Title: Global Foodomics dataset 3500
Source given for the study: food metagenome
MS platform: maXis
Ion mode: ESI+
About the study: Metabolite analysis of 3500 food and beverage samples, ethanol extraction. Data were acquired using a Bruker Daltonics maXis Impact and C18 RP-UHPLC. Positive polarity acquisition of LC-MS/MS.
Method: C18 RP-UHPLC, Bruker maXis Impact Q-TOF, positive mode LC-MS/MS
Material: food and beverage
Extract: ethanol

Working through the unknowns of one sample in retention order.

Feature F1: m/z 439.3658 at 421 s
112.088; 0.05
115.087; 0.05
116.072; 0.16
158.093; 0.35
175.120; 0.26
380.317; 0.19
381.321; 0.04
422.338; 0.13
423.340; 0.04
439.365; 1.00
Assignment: A weak lead: FA 18:1 amide of arginine, C24H46N4O3, [M+H]+.

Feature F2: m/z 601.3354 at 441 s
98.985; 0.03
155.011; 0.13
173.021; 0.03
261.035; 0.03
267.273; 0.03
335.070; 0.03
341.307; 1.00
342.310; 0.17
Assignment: Likely the lipid LPI 18:0 (C27H53O12P, [M+H]+).

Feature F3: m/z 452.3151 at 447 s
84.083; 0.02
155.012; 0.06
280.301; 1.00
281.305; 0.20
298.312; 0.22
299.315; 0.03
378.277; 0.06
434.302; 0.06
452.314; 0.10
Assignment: A weak lead: LPE O-17:1, C22H46NO6P, [M+H]+.

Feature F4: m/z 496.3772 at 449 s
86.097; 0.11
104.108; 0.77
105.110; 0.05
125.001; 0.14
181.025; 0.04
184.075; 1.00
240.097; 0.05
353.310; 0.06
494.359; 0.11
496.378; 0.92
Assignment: Likely the lipid LPC O-17:0 (C25H54NO6P, [M+H]+).

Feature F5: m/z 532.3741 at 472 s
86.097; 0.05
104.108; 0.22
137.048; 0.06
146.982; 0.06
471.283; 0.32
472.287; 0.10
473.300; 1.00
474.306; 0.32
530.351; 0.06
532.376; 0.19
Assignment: Ion formula C26H56NNaO6P+; adduct and structure open. This scan alone may not settle the call.

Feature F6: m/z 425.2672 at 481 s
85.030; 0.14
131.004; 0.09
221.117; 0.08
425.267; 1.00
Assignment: Tentative composition C20H42O7P+. This scan alone may not settle the call.

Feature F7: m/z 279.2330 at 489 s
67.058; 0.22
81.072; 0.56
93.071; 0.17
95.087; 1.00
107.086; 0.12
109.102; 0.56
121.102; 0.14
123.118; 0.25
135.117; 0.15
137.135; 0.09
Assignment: Ion formula C18H31O2+; adduct and structure open. Class: Fatty Acyls. This scan alone may not settle the call.

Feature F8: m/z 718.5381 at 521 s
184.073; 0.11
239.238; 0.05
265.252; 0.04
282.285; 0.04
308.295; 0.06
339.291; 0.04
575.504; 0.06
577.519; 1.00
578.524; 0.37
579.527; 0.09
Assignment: Ion formula C39H77NO8P+; adduct and structure open.

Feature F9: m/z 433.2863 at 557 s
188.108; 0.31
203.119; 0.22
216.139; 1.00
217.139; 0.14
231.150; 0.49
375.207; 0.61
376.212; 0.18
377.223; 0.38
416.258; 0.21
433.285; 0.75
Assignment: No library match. Candidate ion formulas, none certain: C20H41N4O4S+ 0.41.

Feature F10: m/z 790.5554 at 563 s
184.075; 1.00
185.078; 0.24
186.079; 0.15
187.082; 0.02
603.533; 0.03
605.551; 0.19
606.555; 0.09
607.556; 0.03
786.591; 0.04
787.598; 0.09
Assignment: Tentative composition C42H79NO10P+. What was isolated is the M+2 isotope of that ion.

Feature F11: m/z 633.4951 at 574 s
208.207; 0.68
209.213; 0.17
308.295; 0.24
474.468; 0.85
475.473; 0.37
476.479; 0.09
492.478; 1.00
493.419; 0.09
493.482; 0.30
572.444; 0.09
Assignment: Likely the lipid PE-Cer 32:1;O2 (C34H69N2O6P, [M+H]+).

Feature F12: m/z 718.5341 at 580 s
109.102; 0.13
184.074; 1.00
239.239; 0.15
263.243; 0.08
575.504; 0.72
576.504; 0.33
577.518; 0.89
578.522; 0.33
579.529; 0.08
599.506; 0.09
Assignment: Tentative composition C39H75NO8P+. What was isolated is the M+2 isotope of that ion.

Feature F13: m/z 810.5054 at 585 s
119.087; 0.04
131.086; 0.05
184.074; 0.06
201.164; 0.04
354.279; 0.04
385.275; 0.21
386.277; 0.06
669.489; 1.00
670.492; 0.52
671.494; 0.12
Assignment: Ion formula C47H73NO8P+; adduct and structure open.

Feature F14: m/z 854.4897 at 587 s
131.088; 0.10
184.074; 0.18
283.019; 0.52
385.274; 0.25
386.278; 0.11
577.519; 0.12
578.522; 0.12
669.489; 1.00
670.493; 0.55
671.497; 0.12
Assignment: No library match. Formula: undetermined.

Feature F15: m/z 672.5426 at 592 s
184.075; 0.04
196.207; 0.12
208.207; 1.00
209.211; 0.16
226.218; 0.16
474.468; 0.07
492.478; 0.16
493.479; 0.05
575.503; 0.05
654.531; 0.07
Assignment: A weak lead: HexCer 32:1;O2, C38H73NO8, [M+H]+.

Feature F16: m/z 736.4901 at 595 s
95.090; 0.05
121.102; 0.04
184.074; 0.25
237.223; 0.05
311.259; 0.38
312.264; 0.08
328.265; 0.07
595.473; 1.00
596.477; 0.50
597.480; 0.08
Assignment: Ion formula C41H71NO8P+; adduct and structure open.

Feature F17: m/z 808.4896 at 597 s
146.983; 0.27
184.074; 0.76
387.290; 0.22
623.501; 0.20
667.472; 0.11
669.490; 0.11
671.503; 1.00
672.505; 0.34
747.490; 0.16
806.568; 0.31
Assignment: Tentative composition C45H72NNaO8P+. This scan alone may not settle the call.

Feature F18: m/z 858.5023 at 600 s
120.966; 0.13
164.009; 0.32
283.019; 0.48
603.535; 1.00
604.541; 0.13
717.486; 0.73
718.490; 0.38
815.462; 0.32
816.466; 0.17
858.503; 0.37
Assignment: Tentative composition C49H74NNaO8P+. Another ion of the same compound would help confirm this.

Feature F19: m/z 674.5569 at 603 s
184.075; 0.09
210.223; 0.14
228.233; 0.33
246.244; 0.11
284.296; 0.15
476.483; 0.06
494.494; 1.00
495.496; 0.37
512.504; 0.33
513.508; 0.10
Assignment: A weak lead: HexCer 32:0;O2, C38H75NO8, [M+H]+.

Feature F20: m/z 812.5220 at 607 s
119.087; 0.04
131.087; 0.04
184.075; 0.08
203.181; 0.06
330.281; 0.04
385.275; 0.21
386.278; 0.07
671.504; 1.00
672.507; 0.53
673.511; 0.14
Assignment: Ion formula C47H75NO8P+; adduct and structure open.

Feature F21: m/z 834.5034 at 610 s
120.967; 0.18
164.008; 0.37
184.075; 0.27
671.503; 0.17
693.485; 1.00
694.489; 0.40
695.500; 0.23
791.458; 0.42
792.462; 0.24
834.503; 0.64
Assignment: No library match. Formula: undetermined. Mass differences fit C3H6 to 792.462, C2H8NO4P to 693.485.

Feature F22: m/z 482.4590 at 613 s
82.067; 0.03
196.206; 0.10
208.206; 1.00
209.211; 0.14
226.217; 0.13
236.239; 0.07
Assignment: Ion formula C30H60NO3+; adduct and structure open. This scan alone may not settle the call.

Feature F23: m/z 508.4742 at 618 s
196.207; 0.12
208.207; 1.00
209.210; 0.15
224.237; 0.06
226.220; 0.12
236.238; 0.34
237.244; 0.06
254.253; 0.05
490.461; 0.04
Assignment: A weak lead: Cer 32:2;O2, C32H61NO3, [M+H]+.

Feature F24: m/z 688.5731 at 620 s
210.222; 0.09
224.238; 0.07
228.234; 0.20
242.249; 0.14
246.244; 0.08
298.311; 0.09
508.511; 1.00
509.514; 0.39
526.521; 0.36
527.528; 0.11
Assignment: A weak lead: HexCer 33:0;O2, C39H77NO8, [M+H]+.

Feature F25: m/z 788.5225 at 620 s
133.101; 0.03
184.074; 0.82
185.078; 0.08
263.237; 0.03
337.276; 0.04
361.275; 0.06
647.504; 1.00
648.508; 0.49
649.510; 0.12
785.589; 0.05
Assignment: Ion formula C45H75NO8P+; adduct and structure open.

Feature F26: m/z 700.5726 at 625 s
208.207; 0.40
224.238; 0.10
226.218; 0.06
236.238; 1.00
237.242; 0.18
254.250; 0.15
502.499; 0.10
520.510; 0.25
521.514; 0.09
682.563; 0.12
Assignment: Likely the lipid HexCer 34:1;O2 (C40H77NO8, [M+H]+).

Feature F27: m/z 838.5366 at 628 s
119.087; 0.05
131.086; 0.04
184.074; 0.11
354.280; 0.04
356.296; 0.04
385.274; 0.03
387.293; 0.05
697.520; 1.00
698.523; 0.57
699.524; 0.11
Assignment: Ion formula C49H77NO8P+; adduct and structure open.

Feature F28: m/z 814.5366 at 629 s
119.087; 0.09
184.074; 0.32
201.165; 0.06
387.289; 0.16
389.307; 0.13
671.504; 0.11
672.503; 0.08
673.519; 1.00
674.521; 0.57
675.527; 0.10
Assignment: Ion formula C47H77NO8P+; adduct and structure open.

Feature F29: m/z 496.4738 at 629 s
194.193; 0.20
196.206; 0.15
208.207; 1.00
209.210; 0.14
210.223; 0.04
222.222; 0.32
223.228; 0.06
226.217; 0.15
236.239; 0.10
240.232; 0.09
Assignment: A weak lead: Cer 31:1;O2, C31H61NO3, [M+H]+.

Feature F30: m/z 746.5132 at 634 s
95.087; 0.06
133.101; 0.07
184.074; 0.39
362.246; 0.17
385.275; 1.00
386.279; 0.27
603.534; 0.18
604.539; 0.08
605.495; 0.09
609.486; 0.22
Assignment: Tentative composition C43H73NO7P+. Class: Glycerophospholipids.

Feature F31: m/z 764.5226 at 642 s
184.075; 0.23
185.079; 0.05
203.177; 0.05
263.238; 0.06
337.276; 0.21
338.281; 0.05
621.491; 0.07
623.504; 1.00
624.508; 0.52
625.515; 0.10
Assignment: Ion formula C43H75NO8P+; adduct and structure open. Class: Glycerophospholipids.

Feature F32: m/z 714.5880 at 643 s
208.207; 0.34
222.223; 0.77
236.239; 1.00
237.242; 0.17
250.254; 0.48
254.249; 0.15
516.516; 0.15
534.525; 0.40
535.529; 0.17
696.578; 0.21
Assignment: A weak lead: HexCer 35:1;O2, C41H79NO8, [M+H]+.

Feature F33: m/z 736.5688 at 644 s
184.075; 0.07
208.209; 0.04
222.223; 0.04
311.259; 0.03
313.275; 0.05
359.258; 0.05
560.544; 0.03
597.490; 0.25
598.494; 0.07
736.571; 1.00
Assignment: Likely the lipid HexCer 35:1;O2 (C41H79NO8, [M+Na]+). Another ion of the same compound would help confirm this.

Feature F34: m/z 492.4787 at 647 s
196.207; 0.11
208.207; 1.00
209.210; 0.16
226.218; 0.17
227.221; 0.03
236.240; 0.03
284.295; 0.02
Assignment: Likely the lipid Cer 32:1;O2 (C32H63NO3, [M+H-H2O]+).
